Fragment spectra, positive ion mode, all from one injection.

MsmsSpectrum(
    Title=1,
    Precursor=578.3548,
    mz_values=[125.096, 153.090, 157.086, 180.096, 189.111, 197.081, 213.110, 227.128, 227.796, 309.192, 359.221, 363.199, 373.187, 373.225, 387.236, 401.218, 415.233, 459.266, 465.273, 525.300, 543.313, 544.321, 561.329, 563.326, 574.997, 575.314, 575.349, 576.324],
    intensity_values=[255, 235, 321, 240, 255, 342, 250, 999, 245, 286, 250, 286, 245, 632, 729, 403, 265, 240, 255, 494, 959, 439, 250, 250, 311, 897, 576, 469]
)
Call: Ion formula C28H52NO11+; adduct and structure open. This scan alone may not settle the call. Eluted at 4.8 min.

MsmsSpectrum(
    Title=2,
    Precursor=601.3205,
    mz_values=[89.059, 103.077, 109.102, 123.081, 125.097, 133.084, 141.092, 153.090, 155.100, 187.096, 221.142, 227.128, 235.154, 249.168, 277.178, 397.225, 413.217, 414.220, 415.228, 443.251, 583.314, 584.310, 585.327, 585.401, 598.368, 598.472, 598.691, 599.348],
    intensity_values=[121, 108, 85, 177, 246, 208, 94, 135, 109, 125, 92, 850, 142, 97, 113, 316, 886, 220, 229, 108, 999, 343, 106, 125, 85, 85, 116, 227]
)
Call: Best ion formula, uncertain: C30H49O12+. This scan alone may not settle the call. Estimated probability 0.81. Eluted at 4.9 min.
Assigned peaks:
89.059: C4H9O2+
109.102: C8H13+
123.081: C8H11O+
125.097: C8H13O+
141.092: C8H13O2+
153.090: C9H13O2+
187.096: C9H15O4+
227.128: C12H19O4+
235.154: C11H23O5+
413.217: C21H33O8+
583.314: C30H47O11+

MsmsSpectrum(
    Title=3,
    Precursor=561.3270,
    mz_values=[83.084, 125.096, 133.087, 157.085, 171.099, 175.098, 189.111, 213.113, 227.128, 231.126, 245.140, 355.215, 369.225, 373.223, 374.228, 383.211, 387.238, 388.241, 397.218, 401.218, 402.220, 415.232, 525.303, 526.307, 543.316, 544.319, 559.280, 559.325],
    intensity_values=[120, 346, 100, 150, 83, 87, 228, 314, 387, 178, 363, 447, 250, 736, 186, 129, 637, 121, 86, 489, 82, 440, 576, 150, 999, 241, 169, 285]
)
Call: Best ion formula, uncertain: C28H49O11+. Eluted at 4.8 min.
Assigned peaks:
125.096: C8H13O+
133.087: C6H13O3+
157.085: C8H13O3+
227.128: C12H19O4+
373.223: C19H33O7+
387.238: C20H35O7+
401.218: C20H33O8+
415.232: C21H35O8+
543.316: C28H47O10+

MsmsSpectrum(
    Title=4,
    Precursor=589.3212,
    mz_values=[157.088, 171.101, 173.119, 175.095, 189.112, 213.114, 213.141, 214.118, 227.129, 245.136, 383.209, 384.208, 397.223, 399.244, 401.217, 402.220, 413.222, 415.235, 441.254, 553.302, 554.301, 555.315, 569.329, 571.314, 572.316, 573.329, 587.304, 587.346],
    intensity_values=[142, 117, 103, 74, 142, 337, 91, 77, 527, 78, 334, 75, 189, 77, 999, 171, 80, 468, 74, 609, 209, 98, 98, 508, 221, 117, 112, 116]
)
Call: Best ion formula, uncertain: C29H49O12+. Eluted at 4.9 min.
Assigned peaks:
171.101: C9H15O3+
189.112: C9H17O4+
227.129: C12H19O4+
397.223: C21H33O7+
401.217: C20H33O8+
415.235: C21H35O8+
553.302: C29H45O10+
571.314: C29H47O11+

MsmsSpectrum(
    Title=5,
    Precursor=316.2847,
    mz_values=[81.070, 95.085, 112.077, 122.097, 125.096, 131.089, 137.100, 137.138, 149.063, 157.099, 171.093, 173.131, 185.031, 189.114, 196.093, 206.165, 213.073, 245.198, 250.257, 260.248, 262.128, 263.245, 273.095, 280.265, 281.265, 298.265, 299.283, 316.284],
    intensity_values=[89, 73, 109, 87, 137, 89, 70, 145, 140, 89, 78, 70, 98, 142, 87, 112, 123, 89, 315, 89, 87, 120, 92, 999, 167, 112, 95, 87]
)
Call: Ion formula C18H38NO3+; adduct and structure open. Eluted at 4.8 min.

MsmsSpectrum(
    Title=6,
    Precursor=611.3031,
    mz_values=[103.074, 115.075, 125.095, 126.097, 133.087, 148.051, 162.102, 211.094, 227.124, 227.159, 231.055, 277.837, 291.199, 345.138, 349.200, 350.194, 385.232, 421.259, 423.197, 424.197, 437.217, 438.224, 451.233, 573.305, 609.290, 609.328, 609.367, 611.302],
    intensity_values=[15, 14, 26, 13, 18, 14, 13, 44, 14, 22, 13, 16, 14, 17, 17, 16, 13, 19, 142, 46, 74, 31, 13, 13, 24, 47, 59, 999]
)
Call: Best ion formula, uncertain: C29H48NaO12+. This scan alone may not settle the call. Eluted at 4.9 min.

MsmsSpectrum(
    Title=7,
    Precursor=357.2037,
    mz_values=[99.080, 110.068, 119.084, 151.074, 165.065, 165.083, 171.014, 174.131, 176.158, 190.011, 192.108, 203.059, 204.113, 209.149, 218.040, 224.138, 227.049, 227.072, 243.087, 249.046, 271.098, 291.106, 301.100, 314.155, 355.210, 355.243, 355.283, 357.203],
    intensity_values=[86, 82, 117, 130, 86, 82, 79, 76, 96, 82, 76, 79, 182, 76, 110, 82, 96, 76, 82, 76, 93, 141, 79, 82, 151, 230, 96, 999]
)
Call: Best ion formula, uncertain: C20H30NaO4+. This scan alone may not settle the call. Eluted at 4.9 min.

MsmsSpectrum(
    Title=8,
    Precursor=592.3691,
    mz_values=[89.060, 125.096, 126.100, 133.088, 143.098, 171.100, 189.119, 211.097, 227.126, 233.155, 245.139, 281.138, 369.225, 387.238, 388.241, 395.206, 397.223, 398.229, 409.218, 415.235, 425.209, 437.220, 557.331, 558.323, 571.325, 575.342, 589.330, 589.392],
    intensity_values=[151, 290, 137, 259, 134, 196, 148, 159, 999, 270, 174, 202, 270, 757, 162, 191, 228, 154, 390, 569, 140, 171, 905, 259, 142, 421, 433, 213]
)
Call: Ion formula C29H54NO11+; adduct and structure open. This scan alone may not settle the call. Eluted at 5.0 min.

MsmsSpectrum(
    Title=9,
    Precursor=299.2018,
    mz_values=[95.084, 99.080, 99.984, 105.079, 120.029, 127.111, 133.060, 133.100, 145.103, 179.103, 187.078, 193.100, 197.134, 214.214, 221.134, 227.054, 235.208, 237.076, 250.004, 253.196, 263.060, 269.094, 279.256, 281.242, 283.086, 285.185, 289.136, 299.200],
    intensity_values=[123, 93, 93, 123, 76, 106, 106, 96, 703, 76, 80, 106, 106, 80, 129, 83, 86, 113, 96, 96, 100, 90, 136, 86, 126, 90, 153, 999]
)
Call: Ion formula C20H27O2+; adduct and structure open. This scan alone may not settle the call. Eluted at 4.8 min.

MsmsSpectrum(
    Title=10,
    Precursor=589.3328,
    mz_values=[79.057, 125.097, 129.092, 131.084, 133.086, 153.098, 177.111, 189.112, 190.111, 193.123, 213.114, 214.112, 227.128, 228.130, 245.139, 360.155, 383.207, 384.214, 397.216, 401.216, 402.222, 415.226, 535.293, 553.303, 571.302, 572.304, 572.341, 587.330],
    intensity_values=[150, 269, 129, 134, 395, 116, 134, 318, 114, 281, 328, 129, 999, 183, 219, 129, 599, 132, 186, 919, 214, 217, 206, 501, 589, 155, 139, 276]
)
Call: Best ion formula, uncertain: C29H45N6O7+. This spectrum alone may not be enough to confirm it. Estimated probability 0.58. Eluted at 4.9 min.
Assigned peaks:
125.097: C8H13O+
129.092: C7H13O2+
189.112: C9H17O4+
190.111: C11H14N2O+•
193.123: C12H17O2+
213.114: C12H13N4+
227.128: C12H19O4+
360.155: C18H22N3O5+
384.214: C18H30N3O6+
401.216: C16H29N6O6+
571.302: C29H41N5O7+•

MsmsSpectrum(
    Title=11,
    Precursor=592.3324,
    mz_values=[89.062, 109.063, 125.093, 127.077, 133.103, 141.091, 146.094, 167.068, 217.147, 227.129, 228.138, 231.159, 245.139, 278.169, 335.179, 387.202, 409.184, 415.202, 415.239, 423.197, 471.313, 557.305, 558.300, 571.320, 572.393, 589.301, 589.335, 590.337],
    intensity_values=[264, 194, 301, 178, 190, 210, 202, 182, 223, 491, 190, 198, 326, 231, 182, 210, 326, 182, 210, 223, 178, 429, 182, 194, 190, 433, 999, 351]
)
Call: Best ion formula, uncertain: C28H50NO12+. This scan alone may not settle the call. Eluted at 4.7 min.

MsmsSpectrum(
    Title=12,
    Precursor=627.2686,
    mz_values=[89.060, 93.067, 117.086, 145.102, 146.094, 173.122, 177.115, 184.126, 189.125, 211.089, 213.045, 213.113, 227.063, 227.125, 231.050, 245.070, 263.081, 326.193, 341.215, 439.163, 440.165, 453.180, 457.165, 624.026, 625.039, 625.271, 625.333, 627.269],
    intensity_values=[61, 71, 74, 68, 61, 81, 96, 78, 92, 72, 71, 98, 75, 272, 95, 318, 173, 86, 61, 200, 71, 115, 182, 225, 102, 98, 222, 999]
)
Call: Best ion formula, uncertain: C36H39N2O8+. Another ion of the same compound would help confirm this. Estimated probability 0.77. Eluted at 4.9 min.
Assigned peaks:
93.067: C2H9N2O2+
145.102: C11H13+
213.113: C11H17O4+
227.125: C7H19N2O6+
231.050: C9H11O7+
245.070: C16H9N2O+
263.081: C16H11N2O2+
341.215: C25H27N+•
439.163: C24H25NO7+•
453.180: C28H25N2O4+
457.165: C28H25O6+
627.269: C36H39N2O8+ (precursor)

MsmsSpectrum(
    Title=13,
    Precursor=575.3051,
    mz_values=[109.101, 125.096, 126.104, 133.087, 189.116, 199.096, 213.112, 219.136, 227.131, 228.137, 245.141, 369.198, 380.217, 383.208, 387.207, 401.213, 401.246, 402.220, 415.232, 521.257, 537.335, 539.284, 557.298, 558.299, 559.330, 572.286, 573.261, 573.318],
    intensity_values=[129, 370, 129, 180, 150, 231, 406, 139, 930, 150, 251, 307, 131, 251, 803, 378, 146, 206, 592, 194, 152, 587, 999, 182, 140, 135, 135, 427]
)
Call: Best ion formula, uncertain: C28H47O12+. This scan alone may not settle the call. Eluted at 4.7 min.

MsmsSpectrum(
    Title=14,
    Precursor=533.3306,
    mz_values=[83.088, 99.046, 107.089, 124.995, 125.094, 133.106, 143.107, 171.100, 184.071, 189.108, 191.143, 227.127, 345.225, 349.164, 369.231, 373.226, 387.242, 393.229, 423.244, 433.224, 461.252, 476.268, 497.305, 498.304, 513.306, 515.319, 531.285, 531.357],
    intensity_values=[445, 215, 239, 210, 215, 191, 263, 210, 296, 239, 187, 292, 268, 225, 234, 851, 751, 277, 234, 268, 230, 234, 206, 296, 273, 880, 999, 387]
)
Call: Best ion formula, uncertain: C27H49O10+. This scan alone may not settle the call. Some main peaks are unassigned, so the spectrum may be mixed. Eluted at 4.7 min.

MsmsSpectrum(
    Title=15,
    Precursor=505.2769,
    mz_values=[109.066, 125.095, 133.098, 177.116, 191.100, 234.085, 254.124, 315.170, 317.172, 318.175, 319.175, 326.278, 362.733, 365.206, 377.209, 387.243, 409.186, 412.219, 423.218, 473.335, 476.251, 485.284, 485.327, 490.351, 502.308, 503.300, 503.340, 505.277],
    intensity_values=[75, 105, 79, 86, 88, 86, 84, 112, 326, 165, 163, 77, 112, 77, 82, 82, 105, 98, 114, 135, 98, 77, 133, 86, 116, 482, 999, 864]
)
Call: Best ion formula, uncertain: C28H41O8+. This scan alone may not settle the call. Eluted at 5.0 min.

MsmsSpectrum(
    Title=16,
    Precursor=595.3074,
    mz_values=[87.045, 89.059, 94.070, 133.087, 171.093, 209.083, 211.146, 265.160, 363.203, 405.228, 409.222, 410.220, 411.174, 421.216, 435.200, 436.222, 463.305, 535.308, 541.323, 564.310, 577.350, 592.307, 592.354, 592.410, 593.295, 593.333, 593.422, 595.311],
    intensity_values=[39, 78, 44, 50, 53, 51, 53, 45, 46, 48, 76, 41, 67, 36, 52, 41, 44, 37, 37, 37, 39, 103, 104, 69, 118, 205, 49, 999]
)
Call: Best ion formula, uncertain: C29H48NaO11+. Another ion of the same compound would help confirm this. Eluted at 4.8 min.

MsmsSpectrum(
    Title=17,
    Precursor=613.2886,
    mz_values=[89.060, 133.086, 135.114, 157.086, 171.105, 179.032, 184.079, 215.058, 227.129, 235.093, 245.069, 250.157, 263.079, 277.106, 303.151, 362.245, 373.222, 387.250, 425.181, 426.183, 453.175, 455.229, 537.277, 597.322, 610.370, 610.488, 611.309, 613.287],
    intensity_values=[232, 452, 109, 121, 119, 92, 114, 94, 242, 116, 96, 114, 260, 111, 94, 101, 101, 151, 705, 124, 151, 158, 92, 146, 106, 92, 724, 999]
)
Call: Small ions: 157.086 C8H13O3+, 133.086 C6H13O3+, 89.060 C4H9O2+. Eluted at 5.0 min.

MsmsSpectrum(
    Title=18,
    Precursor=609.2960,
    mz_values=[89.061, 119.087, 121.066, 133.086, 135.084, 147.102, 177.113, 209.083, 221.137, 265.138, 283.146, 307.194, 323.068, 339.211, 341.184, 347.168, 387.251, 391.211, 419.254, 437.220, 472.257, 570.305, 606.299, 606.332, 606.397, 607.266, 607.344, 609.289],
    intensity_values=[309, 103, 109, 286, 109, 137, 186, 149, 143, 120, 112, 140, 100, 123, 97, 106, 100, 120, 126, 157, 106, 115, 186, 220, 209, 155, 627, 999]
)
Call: Small ions: 147.102 C7H15O3+. Eluted at 4.8 min.

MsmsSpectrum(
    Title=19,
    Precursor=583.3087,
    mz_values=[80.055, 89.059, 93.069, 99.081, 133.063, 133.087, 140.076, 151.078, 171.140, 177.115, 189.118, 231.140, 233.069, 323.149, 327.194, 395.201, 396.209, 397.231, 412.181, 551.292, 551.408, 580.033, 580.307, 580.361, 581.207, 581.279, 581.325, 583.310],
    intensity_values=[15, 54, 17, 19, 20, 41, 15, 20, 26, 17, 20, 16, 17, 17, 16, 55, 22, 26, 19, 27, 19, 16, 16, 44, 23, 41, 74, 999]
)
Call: Best ion formula, uncertain: C28H48NaO11+. Another ion of the same compound would help confirm this. Eluted at 4.8 min.
